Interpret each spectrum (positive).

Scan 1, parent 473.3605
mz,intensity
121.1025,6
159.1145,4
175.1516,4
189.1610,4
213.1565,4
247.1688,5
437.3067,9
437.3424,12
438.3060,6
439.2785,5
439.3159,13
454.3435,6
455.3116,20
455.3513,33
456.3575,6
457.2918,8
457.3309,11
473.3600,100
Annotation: Ion formula probably C30H49O4+. (p = 0.85). RT 3.4 min.
Candidates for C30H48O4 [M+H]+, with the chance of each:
Echinocystic acid, CC1(C)CCC2(C(=O)O)C(O)CC3(C)C(=CCC4C5(C)CCC(O)C(C)(C)C5CCC43C)C2C1 12%
Pomolic acid, CC1CCC2(C(=O)O)CCC3(C)C(=CCC4C5(C)CCC(O)C(C)(C)C5CCC43C)C2C1(C)O 4%
Triptotriterpenic acid A, CC1(C(=O)O)CC(O)C2(C)CCC3(C)C(=CCC4C5(C)CCC(O)C(C)(C)C5CCC43C)C2C1 4%
other 80%
Fragment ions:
247.1688 C16H23O2+
437.3424 C30H45O2+
439.3159 C29H43O3+
455.3513 C30H47O3+
457.3309 C29H45O4+
473.3600 precursor

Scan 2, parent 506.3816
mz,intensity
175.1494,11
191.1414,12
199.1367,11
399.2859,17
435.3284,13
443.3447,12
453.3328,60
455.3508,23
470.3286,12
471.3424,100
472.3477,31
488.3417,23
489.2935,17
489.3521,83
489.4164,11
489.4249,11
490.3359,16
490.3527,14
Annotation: Ion formula probably C30H52NO5+. (p = 0.75). RT 3.4 min.
Fragment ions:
175.1494 C13H19+
191.1414 C13H19O+
435.3284 C30H43O2+
453.3328 C30H45O3+
471.3424 C30H47O4+
489.3521 C30H49O5+

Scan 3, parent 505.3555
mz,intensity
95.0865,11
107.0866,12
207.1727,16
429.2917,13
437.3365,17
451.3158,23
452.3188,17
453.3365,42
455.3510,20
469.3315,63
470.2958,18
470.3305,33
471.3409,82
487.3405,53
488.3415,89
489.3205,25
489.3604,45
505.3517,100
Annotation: Ion formula probably C30H49O6+. RT 3.5 min.

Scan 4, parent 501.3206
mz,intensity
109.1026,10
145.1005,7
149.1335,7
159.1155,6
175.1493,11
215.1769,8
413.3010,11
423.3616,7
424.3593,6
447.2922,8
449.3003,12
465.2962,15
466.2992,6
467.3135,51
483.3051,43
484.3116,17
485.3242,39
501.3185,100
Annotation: Ion formula probably C30H45O6+. (p = 0.57). RT 3.5 min.
Fragment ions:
109.1026 C8H13+
145.1005 C11H13+
159.1155 C12H15+
175.1493 C13H19+
215.1769 C16H23+
413.3010 C27H41O3+
447.2922 C30H39O3+
465.2962 C30H41O4+
483.3051 C30H43O5+
501.3185 precursor

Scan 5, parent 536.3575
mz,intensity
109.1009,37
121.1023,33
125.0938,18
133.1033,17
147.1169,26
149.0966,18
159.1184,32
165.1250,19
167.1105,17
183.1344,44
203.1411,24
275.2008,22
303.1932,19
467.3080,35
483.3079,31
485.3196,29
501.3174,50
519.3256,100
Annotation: C30H50NO7+; most likely C30H46O7 as [M+NH4]+. No structure assigned. A better scan would help confirm this. (p = 0.91). RT 3.5 min.
Fragment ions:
109.1009 C8H13+
147.1169 C11H15+
149.0966 C10H13O+
203.1411 C14H19O+
275.2008 C18H27O2+
303.1932 C19H27O3+
483.3079 C30H43O5+
501.3174 C30H45O6+
519.3256 C30H47O7+

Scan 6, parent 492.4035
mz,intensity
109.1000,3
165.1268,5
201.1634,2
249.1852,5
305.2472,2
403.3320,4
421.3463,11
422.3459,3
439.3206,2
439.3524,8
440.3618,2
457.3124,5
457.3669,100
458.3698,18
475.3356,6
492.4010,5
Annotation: C30H54NO4+; most likely C30H50O4 as [M+NH4]+. No structure assigned. (p = 0.87). RT 3.5 min.
Candidates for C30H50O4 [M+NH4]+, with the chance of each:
eichlerianic acid, C=C(C)C1CCC2(C)C(CCC3C(C4(C)CCC(C(C)(C)O)O4)CCC32C)C1(C)CCC(=O)O 5%
Bryodulcosigenin, CC(CCC(O)C(C)(C)O)C1CCC2(C)C3CC=C4C(CCC(O)C4(C)C)C3(C)C(=O)CC12C 4%
Soyasapogenol A, CC1(C)CC2C3=CCC4C5(C)CCC(O)C(C)(CO)C5CCC4(C)C3(C)CCC2(C)C(O)C1O 4%
other 87%
Fragment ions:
165.1268 C11H17O+
249.1852 C16H25O2+
421.3463 C30H45O+
439.3524 C30H47O2+
457.3669 C30H49O3+
492.4010 precursor

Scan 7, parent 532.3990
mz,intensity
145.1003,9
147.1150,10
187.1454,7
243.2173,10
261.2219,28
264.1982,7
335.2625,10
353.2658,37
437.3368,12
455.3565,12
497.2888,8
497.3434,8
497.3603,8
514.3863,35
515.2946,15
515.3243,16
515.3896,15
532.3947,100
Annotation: Ion formula probably C32H54NO5+. (p = 0.59). RT 3.5 min.
Fragment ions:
145.1003 C11H13+
147.1150 C11H15+
261.2219 C18H29O+
264.1982 C16H26NO2+
353.2658 C21H37O4+
437.3368 C30H45O2+
497.3603 C32H49O4+
514.3863 C32H52NO4+
532.3947 precursor

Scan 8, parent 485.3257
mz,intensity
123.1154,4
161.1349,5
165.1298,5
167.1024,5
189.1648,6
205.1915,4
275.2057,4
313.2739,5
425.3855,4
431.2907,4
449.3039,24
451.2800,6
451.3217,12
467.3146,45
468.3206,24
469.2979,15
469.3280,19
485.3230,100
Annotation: Ion formula probably C30H45O5+. (p = 0.88). RT 3.6 min.
Fragment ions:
313.2739 C19H37O3+
431.2907 C30H39O2+
449.3039 C30H41O3+
451.2800 C29H39O4+
467.3146 C30H43O4+
469.2979 C29H41O5+
485.3230 precursor

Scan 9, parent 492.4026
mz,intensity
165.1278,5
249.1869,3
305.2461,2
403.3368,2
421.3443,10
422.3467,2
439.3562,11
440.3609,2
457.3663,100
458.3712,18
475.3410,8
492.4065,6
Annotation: C30H54NO4+; most likely C30H50O4 as [M+NH4]+. No structure assigned. (p = 0.88). RT 3.6 min.
Candidates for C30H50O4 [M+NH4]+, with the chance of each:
eichlerianic acid, C=C(C)C1CCC2(C)C(CCC3C(C4(C)CCC(C(C)(C)O)O4)CCC32C)C1(C)CCC(=O)O 5%
Bryodulcosigenin, CC(CCC(O)C(C)(C)O)C1CCC2(C)C3CC=C4C(CCC(O)C4(C)C)C3(C)C(=O)CC12C 4%
Soyasapogenol A, CC1(C)CC2C3=CCC4C5(C)CCC(O)C(C)(CO)C5CCC4(C)C3(C)CCC2(C)C(O)C1O 4%
other 87%
Fragment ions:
165.1278 C11H17O+
421.3443 C30H45O+
439.3562 C30H47O2+
457.3663 C30H49O3+
492.4065 precursor

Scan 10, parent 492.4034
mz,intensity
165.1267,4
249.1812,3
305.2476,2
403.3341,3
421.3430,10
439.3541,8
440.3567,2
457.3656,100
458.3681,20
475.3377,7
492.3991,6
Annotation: C30H54NO4+; most likely C30H50O4 as [M+NH4]+. No structure assigned. (p = 0.87). RT 3.6 min.
Candidates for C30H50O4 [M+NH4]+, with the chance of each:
eichlerianic acid, C=C(C)C1CCC2(C)C(CCC3C(C4(C)CCC(C(C)(C)O)O4)CCC32C)C1(C)CCC(=O)O 5%
Bryodulcosigenin, CC(CCC(O)C(C)(C)O)C1CCC2(C)C3CC=C4C(CCC(O)C4(C)C)C3(C)C(=O)CC12C 4%
Soyasapogenol A, CC1(C)CC2C3=CCC4C5(C)CCC(O)C(C)(CO)C5CCC4(C)C3(C)CCC2(C)C(O)C1O 4%
other 87%
Fragment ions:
165.1267 C11H17O+
421.3430 C30H45O+
439.3541 C30H47O2+
457.3656 C30H49O3+
492.3991 precursor

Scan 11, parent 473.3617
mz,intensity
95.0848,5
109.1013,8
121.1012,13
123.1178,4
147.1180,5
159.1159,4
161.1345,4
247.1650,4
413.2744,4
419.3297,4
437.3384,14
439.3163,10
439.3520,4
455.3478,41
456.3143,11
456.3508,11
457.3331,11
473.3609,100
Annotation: C30H49O4+; most likely C30H48O4 as [M+H]+. No structure assigned. (p = 0.80). RT 3.6 min.
Fragment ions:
95.0848 C7H11+
109.1013 C8H13+
147.1180 C11H15+
159.1159 C12H15+
419.3297 C30H43O+
437.3384 C30H45O2+
439.3163 C29H43O3+
455.3478 C30H47O3+
457.3331 C29H45O4+
473.3609 precursor

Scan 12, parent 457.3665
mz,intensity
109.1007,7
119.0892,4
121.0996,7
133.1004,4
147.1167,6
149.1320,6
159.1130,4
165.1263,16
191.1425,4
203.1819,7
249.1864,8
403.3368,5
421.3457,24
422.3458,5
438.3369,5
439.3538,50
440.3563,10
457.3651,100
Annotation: C30H49O3+; most likely C30H48O3 as [M+H]+. No structure assigned. (p = 0.84). RT 3.6 min.
Fragment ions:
109.1007 C8H13+
133.1004 C10H13+
147.1167 C11H15+
165.1263 C11H17O+
191.1425 C13H19O+
249.1864 C16H25O2+
403.3368 C30H43+
421.3457 C30H45O+
439.3538 C30H47O2+
457.3651 precursor

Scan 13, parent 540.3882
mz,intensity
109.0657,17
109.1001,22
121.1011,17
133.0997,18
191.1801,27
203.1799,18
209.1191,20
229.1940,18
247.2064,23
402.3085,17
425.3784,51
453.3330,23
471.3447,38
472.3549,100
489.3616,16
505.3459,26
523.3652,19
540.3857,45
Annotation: The ion is C30H54NO7+. A better scan would help confirm this. (p = 0.93). RT 3.7 min.
Fragment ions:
109.0657 C7H9O+
109.1001 C8H13+
133.0997 C10H13+
229.1940 C17H25+
247.2064 C17H27O+
505.3459 C30H49O6+
523.3652 C30H51O7+
540.3857 precursor

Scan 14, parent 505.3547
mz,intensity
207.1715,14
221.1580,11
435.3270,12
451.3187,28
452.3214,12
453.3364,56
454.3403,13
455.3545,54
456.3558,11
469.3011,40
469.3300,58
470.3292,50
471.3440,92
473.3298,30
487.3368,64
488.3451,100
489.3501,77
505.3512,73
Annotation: Ion formula probably C30H49O6+. RT 3.7 min.

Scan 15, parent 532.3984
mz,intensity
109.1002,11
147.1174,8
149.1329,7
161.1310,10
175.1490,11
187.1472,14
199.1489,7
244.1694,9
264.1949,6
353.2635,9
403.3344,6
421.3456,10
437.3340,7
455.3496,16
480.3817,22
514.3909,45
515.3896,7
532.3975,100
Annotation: C32H54NO5+; most likely C32H53NO5 as [M+H]+. No structure assigned. (p = 0.89). RT 3.7 min.
Fragment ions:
109.1002 C8H13+
147.1174 C11H15+
175.1490 C13H19+
187.1472 C14H19+
199.1489 C15H19+
244.1694 C16H22NO+
264.1949 C16H26NO2+
403.3344 C30H43+
421.3456 C30H45O+
455.3496 C30H47O3+
514.3909 C32H52NO4+
532.3975 precursor

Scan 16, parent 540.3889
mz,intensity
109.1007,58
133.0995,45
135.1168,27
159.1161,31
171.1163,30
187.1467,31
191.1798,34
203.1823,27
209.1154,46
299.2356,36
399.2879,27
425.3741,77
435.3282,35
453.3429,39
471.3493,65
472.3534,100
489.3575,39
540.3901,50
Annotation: The ion is C30H54NO7+. A better scan would help confirm this. (p = 0.93). RT 3.7 min.
Fragment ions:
109.1007 C8H13+
133.0995 C10H13+
159.1161 C12H15+
171.1163 C13H15+
187.1467 C14H19+
209.1154 C12H17O3+
435.3282 C23H47O7+
540.3901 precursor

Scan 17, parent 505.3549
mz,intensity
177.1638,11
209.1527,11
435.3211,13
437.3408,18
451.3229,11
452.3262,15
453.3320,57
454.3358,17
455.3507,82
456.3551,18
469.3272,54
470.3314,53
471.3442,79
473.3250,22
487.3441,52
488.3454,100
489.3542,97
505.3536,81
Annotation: The ion is C30H49O6+. A better scan would help confirm this. RT 3.7 min.

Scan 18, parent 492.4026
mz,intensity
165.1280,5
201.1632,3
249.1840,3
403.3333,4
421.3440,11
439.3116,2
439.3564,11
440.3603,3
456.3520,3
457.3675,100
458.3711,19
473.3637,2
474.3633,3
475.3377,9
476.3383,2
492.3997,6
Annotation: C30H54NO4+; most likely C30H50O4 as [M+NH4]+. No structure assigned. (p = 0.87). RT 3.8 min.
Candidates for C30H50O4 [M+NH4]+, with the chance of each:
eichlerianic acid, C=C(C)C1CCC2(C)C(CCC3C(C4(C)CCC(C(C)(C)O)O4)CCC32C)C1(C)CCC(=O)O 5%
Bryodulcosigenin, CC(CCC(O)C(C)(C)O)C1CCC2(C)C3CC=C4C(CCC(O)C4(C)C)C3(C)C(=O)CC12C 4%
Soyasapogenol A, CC1(C)CC2C3=CCC4C5(C)CCC(O)C(C)(CO)C5CCC4(C)C3(C)CCC2(C)C(O)C1O 4%
other 87%
Fragment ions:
165.1280 C11H17O+
421.3440 C30H45O+
439.3564 C30H47O2+
457.3675 C30H49O3+
492.3997 precursor

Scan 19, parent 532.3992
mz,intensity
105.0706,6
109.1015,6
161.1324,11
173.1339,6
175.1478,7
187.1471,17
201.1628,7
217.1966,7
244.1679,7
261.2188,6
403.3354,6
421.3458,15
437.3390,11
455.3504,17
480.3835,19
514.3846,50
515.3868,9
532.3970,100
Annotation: C32H54NO5+; most likely C32H53NO5 as [M+H]+. No structure assigned. (p = 0.89). RT 3.8 min.
Fragment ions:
105.0706 C8H9+
109.1015 C8H13+
173.1339 C13H17+
175.1478 C13H19+
187.1471 C14H19+
201.1628 C15H21+
217.1966 C16H25+
244.1679 C16H22NO+
261.2188 C18H29O+
403.3354 C30H43+
421.3458 C30H45O+
437.3390 C30H45O2+
455.3504 C30H47O3+
514.3846 C32H52NO4+
532.3970 precursor

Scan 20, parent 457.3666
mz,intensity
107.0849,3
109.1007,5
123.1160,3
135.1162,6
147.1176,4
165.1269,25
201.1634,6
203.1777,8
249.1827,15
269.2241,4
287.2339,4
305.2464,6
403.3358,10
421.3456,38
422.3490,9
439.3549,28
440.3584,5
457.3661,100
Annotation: C30H49O3+; most likely C30H48O3 as [M+H]+. No structure assigned. (p = 0.87). RT 3.8 min.
Fragment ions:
107.0849 C8H11+
109.1007 C8H13+
147.1176 C11H15+
165.1269 C11H17O+
201.1634 C15H21+
249.1827 C16H25O2+
269.2241 C20H29+
287.2339 C20H31O+
305.2464 C20H33O2+
403.3358 C30H43+
421.3456 C30H45O+
439.3549 C30H47O2+
457.3661 precursor

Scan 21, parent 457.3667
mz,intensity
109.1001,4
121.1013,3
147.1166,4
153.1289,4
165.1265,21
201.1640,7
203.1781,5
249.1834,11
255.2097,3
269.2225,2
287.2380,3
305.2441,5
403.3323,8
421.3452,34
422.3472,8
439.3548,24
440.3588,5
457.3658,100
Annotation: C30H49O3+; most likely C30H48O3 as [M+H]+. No structure assigned. (p = 0.87). RT 3.8 min.
Fragment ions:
109.1001 C8H13+
147.1166 C11H15+
153.1289 C10H17O+
165.1265 C11H17O+
201.1640 C15H21+
249.1834 C16H25O2+
255.2097 C19H27+
287.2380 C20H31O+
305.2441 C20H33O2+
403.3323 C30H43+
421.3452 C30H45O+
439.3548 C30H47O2+
457.3658 precursor

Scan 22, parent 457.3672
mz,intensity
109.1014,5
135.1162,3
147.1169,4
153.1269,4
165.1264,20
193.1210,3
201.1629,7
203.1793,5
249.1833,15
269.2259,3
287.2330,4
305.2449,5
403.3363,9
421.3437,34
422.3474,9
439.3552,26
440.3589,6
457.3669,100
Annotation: C30H49O3+; most likely C30H48O3 as [M+H]+. No structure assigned. (p = 0.87). RT 3.8 min.
Fragment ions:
109.1014 C8H13+
147.1169 C11H15+
153.1269 C10H17O+
165.1264 C11H17O+
193.1210 C12H17O2+
201.1629 C15H21+
249.1833 C16H25O2+
269.2259 C20H29+
287.2330 C20H31O+
305.2449 C20H33O2+
403.3363 C30H43+
421.3437 C30H45O+
439.3552 C30H47O2+
457.3669 precursor

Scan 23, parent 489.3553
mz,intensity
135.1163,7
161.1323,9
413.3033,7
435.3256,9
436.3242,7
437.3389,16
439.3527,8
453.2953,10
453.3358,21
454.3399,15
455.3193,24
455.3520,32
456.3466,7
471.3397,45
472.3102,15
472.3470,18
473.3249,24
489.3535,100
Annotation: Ion formula probably C30H49O5+. RT 3.8 min.

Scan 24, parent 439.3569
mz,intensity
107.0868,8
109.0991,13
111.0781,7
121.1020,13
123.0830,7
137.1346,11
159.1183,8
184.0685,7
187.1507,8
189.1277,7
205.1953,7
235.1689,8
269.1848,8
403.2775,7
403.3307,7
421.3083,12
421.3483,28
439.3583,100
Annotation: Ion formula probably C30H47O2+. (p = 0.87). RT 3.8 min.
Fragment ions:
107.0868 C8H11+
109.0991 C8H13+
159.1183 C12H15+
189.1277 C13H17O+
205.1953 C15H25+
235.1689 C15H23O2+
403.3307 C30H43+
421.3483 C30H45O+
439.3583 precursor

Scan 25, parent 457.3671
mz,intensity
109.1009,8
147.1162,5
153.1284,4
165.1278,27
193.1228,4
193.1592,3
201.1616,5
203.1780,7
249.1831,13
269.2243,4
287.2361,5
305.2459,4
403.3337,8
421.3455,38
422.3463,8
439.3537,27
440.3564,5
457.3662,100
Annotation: C30H49O3+; most likely C30H48O3 as [M+H]+. No structure assigned. (p = 0.87). RT 3.8 min.
Fragment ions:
109.1009 C8H13+
147.1162 C11H15+
153.1284 C10H17O+
165.1278 C11H17O+
193.1228 C12H17O2+
193.1592 C13H21O+
201.1616 C15H21+
249.1831 C16H25O2+
269.2243 C20H29+
287.2361 C20H31O+
305.2459 C20H33O2+
403.3337 C30H43+
421.3455 C30H45O+
439.3537 C30H47O2+
457.3662 precursor

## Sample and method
Organism: Euphorbia fiherenensis
Acquired on: Maxis II q-TOF
Preparation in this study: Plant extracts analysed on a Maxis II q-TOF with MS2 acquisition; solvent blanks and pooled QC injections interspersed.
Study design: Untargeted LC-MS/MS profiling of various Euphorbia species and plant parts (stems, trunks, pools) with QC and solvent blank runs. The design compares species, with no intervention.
Title: Various plant parts
Keywords: Euphorbia, LC-MS
